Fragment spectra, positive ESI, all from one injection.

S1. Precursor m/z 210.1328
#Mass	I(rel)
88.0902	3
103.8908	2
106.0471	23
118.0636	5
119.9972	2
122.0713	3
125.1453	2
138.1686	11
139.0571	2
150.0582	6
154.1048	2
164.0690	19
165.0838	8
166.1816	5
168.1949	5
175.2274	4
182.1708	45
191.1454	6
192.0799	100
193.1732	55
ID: The ion is C8H20NO5+. A better scan would help confirm this. Some main peaks are unassigned, so the spectrum may be mixed. Retention 2.8 min.

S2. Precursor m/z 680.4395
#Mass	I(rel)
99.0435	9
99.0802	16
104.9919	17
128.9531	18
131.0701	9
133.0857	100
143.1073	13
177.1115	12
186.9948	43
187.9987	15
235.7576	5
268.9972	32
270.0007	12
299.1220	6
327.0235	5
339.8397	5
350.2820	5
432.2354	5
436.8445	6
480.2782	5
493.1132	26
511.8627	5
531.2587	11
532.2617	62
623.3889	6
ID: Fragments with one fitting formula: 133.0857 C6H13O3+, 131.0701 C6H11O3+, 99.0802 C6H11O+. Retention 3.3 min.

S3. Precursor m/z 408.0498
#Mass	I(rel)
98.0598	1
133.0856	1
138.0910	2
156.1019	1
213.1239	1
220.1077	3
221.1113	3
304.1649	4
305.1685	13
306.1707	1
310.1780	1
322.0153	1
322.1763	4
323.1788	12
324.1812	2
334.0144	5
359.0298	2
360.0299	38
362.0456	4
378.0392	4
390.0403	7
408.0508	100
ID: Mass differences fit H2O to 390.0403, CH2O2 to 362.0456. Retention 2.8 min.

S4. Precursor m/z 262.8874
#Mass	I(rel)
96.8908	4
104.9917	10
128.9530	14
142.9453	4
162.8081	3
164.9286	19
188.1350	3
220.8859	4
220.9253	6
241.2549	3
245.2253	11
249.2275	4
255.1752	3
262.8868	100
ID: Reads as inorganic or metal-containing ion. A better scan would help confirm this. Retention 0.6 min.

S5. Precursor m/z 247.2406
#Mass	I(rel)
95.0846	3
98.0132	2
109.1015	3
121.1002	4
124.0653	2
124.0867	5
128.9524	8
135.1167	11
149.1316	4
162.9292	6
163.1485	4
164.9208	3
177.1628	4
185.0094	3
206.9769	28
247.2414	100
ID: The ion is C18H31+. Another ion of the same compound would help confirm this. Retention 0.7 min.

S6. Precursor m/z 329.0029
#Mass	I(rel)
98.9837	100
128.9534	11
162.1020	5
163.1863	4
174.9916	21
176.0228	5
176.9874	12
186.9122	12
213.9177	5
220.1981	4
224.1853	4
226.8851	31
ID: Reads as inorganic or metal-containing ion. Retention 0.7 min.

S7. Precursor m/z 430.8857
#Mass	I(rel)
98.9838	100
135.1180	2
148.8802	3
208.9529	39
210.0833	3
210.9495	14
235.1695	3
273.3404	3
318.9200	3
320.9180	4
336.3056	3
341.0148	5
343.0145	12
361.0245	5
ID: Reads as inorganic or metal-containing ion. Retention 0.3 min.

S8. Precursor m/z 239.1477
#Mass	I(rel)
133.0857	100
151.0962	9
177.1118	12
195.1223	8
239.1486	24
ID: [M+H]+ of C10H22O6; best candidate, uncertain: pentaethylene glycol, OCCOCCOCCOCCOCCO. Likely class: Organooxygen compounds. Retention 3.0 min.
Peaks:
239.1486: C10H23O6+ (precursor)
195.1223: C8H19O5+ loss of C2H4O
177.1118: C8H17O4+ loss of C2H6O2
151.0962: C6H15O4+ loss of C4H8O2
133.0857: C6H13O3+
Chance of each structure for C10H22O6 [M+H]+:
pentaethylene glycol, OCCOCCOCCOCCOCCO 0.68
other 0.32

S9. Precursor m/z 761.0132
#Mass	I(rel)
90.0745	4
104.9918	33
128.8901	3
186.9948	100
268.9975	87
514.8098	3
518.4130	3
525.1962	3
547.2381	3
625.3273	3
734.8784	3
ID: Reads as salt cluster ion (C18H27O18Na10+). Retention 3.3 min.

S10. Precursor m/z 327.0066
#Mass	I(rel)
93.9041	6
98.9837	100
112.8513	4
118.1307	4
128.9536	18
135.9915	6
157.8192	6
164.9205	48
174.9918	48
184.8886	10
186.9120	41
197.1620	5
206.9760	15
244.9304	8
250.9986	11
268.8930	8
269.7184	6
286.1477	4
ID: Ion formula probably C9H19Cl3O4P+. Retention 0.6 min.
Peaks:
250.9986: C6H14Cl2O4P+ loss of C3H5Cl
244.9304: C3H9Cl3O4P+ loss of C6H10
Chance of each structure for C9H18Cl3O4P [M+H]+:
Tris(1-chloro-2-propyl)phosphate, CC(CCl)OP(=O)(OC(C)CCl)OC(C)CCl 0.20
other 0.80

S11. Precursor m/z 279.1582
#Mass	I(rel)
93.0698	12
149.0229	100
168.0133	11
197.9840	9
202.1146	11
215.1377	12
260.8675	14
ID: Likely formula C16H22O4 ([M+H]+, ion C16H23O4+). Likely class: Benzene and substituted derivatives. Retention 2.2 min.
Peaks:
149.0229: C8H5O3+
93.0698: C7H9+
Chance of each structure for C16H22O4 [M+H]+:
Diisobutyl phthalate, CC(C)COC(=O)c1ccccc1C(=O)OCC(C)C 0.15
Octyl hydrogen phthalate, CCCCCCCCOC(=O)c1ccccc1C(=O)O 0.04
Dibutyl phthalate, CCCCOC(=O)c1ccccc1C(=O)OCCCC 0.04
other 0.77

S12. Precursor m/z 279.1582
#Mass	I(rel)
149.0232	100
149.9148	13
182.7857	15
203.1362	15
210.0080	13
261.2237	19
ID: Likely formula C16H22O4 ([M+H]+, ion C16H23O4+). Likely class: Benzene and substituted derivatives. Retention 1.2 min.
Peaks:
149.0232: C8H5O3+
Chance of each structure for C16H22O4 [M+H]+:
Octyl hydrogen phthalate, CCCCCCCCOC(=O)c1ccccc1C(=O)O 0.15
Dibutyl phthalate, CCCCOC(=O)c1ccccc1C(=O)OCCCC 0.03
MEHP, CCCCC(CC)COC(=O)c1ccccc1C(=O)O 0.03
other 0.79

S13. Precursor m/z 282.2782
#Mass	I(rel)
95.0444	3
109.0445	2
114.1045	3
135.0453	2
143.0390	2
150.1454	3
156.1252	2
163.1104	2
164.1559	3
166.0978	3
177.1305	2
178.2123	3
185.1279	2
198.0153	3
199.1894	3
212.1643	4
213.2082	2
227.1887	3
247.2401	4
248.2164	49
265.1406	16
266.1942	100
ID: Ion formula probably C18H36NO+. A better scan would help confirm this. Some main peaks are unassigned, so the spectrum may be mixed. Retention 2.1 min.

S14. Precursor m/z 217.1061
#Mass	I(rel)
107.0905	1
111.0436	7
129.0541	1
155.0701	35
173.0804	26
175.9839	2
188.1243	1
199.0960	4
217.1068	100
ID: Ion formula probably C10H17O5+. This spectrum alone may not be enough to confirm it. Retention 0.4 min.
Peaks:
217.1068: C10H17O5+ (precursor)
199.0960: C10H15O4+ loss of H2O
173.0804: C8H13O4+ loss of C2H4O
155.0701: C8H11O3+ loss of C2H6O2
129.0541: C6H9O3+ loss of C4H8O2
111.0436: C6H7O2+
Chance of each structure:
bis(2-hydroxyethyl) hexanedioate, O=C(CCCCC(=O)OCCO)OCCO as [M+H-H2O]+ 0.09
Lactone G (AA-DEG), O=C1CCCCC(=O)OCCOCCO1 as [M+H]+ 0.09
6-[2-(2-hydroxyethoxy)ethoxy]-6-oxohexanoic acid, O=C(O)CCCCC(=O)OCCOCCO as [M+H-H2O]+ 0.06
other 0.76

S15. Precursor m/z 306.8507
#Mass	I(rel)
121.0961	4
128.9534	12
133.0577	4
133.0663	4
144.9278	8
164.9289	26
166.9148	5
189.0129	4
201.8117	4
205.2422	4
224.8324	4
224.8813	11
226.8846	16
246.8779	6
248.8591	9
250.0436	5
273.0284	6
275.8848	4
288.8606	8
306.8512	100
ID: Reads as inorganic or metal-containing ion. Retention 0.5 min.

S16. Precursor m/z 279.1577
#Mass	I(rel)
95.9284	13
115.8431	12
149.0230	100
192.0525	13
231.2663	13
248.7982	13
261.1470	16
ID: Likely formula C16H22O4 ([M+H]+, ion C16H23O4+). Likely class: Benzene and substituted derivatives. Retention 0.2 min.
Peaks:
261.1470: C16H21O3+ loss of H2O
149.0230: C8H5O3+
Chance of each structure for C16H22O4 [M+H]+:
Diisobutyl phthalate, CC(C)COC(=O)c1ccccc1C(=O)OCC(C)C 0.13
Dibutyl phthalate, CCCCOC(=O)c1ccccc1C(=O)OCCCC 0.04
Octyl hydrogen phthalate, CCCCCCCCOC(=O)c1ccccc1C(=O)O 0.04
other 0.79

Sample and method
Organism or sample type: Homo sapiens
Mass spectrometer: LTQ Orbitrap Velos
This injection: time: 24 hours; treatment: mock infection; material: Calu-3 2B4 cells; method: lipidomics, positive mode
Study: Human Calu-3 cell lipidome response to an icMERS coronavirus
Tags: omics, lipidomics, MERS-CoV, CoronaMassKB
